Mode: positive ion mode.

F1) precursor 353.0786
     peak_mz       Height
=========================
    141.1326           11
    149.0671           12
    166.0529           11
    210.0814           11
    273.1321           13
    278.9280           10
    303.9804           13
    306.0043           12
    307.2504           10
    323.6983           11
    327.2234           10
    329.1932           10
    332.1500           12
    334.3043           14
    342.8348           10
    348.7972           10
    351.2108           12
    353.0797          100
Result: Best ion formula, uncertain: C18H18KO5+. This ion alone may not settle the call. Observed at 0.8 min.

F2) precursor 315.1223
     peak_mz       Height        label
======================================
     78.0849            6
    105.0326           11     C7H5O+
    106.0308            6
    123.1153            6
    139.0434            6
    149.0607          100    C9H9O2+
    150.0605           16
    157.0840            7
    158.9957            6
    167.0329            8    C8H7O4+
    181.0146            8
    212.0047            7
    212.9899            7
    263.1720            8
    268.1582            8
    274.9881            6
    298.7078            6
    299.0240            6
Result: Ion C18H19O5+, likely [M+H]+ of C18H18O5; structure open. A better scan would help confirm this. (p = 0.86). Observed at 0.8 min.
Structure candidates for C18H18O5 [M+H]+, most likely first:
  35% Diethylene glycol dibenzoate, O=C(OCCOCCOC(=O)c1ccccc1)c1ccccc1
  65% something else

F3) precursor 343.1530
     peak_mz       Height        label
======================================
    105.0338           29     C7H5O+
    106.0309            9
    114.1173            9
    149.0566            8
    163.0760          100  C10H11O2+
    163.1204            9
    164.0784           21
    179.0305           12
    181.1165           11
    183.0680            9
    183.0993           15
    198.0851            9
    199.0935            9
    211.0970           10  C11H15O4+
    231.0388            9
    261.0868            9
    267.1179           10
    267.2934           11
Result: [M+H]+ of C20H22O5; a weak lead is Di(propylene glycol) dibenzoate, CC(COCC(C)OC(=O)c1ccccc1)OC(=O)c1ccccc1 or something close to it. (p = 0.57). Observed at 0.8 min.
Structure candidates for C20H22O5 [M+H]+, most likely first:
  31% Di(propylene glycol) dibenzoate, CC(COCC(C)OC(=O)c1ccccc1)OC(=O)c1ccccc1
  4% 3-(3-benzoyloxypropoxy)propyl benzoate, O=C(OCCCOCCCOC(=O)c1ccccc1)c1ccccc1
  65% something else

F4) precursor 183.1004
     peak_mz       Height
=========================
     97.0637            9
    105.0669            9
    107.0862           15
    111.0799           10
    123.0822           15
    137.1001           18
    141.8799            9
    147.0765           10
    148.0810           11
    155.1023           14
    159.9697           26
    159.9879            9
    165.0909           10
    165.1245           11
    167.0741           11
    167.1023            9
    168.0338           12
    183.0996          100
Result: Best ion formula, uncertain: C6H11N6O+. A better scan would help confirm this. Observed at 0.8 min.

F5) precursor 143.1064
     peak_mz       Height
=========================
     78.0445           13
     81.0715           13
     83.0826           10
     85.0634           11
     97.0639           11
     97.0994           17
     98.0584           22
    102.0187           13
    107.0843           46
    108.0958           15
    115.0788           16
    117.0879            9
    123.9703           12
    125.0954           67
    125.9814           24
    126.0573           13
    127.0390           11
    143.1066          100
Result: Ion formula C8H15O2+; adduct and structure open. Observed at 0.9 min.

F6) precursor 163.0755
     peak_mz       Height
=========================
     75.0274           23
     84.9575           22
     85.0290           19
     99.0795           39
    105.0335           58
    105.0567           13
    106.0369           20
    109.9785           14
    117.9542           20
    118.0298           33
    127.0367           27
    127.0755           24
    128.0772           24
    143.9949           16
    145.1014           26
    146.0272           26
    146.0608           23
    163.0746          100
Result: Ion formula C10H11O2+; adduct and structure open. Possibly formed in the source. Observed at 0.9 min.

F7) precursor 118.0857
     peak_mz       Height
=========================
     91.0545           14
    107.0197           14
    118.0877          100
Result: Best ion formula, uncertain: C5H12NO2+. A better scan would help confirm this. Observed at 0.9 min.

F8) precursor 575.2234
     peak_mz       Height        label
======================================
     91.0014           14
    149.0671           16
    181.1537           16
    199.0990           14
    203.0508           16
    226.0712           14
    253.1027           16    C20H13+
    261.1101           28 C13H18NaO4+
    281.9940           15
    301.0348           15   C15H9O7+
    311.1968           15 C19H28NaO2+
    337.1041           73 C18H18NaO5+
    338.1048           34
    365.1347          100 C20H22NaO5+
    366.1386           46
    395.1442           13 C21H24NaO6+
    398.9308           13
    441.1898           14
Result: Best ion formula, uncertain: C31H36NaO9+. A better scan would help confirm this. (p = 0.72). Observed at 0.9 min.

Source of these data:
Species: Homo sapiens
Acquired on: maXis
Preparation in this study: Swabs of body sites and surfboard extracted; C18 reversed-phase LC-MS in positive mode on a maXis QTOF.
Material: skin swab: Chest
Method: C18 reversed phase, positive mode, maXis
Data set: Surferbiome Ireland
Tags: surfer, american gut
Repository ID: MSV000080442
